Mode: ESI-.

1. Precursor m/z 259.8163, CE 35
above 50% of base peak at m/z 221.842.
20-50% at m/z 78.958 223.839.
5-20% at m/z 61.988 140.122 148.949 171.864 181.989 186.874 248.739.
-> Reads as inorganic or metal-containing ion. RT = 1.1 min

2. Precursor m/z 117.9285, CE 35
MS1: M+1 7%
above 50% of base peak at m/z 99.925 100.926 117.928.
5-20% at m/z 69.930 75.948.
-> Reads as inorganic or metal-containing ion. RT = 1.1 min

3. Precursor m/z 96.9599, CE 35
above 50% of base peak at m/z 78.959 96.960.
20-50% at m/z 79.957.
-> Reads as inorganic or metal-containing ion. The spectrum may be mixed. RT = 1.1 min

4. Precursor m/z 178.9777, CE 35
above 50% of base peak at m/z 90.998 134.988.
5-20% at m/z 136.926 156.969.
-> Reads as inorganic or metal-containing ion. RT = 1.1 min

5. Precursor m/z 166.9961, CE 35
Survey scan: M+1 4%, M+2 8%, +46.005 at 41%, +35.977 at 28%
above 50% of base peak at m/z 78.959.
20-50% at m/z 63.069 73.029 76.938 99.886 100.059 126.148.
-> Ion formula C5H4NaO5-; adduct and structure open. This ion alone may not settle the call. Some main peaks are unassigned, so the spectrum may be mixed. RT = 1.1 min

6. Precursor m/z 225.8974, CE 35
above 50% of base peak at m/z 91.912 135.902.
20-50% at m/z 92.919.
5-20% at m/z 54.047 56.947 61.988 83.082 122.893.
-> Reads as inorganic or metal-containing ion. RT = 1.1 min

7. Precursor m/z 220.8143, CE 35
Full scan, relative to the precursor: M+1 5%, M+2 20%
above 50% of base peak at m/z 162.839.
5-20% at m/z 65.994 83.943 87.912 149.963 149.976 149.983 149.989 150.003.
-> Reads as inorganic or metal-containing ion. RT = 1.1 min

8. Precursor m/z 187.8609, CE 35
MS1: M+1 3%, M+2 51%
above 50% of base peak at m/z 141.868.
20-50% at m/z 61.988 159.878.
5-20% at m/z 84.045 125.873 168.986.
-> Reads as inorganic or metal-containing ion. RT = 1.1 min

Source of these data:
Organism: Vibrio cholerae
MS platform: Thermo Fusion Orbitrap
Study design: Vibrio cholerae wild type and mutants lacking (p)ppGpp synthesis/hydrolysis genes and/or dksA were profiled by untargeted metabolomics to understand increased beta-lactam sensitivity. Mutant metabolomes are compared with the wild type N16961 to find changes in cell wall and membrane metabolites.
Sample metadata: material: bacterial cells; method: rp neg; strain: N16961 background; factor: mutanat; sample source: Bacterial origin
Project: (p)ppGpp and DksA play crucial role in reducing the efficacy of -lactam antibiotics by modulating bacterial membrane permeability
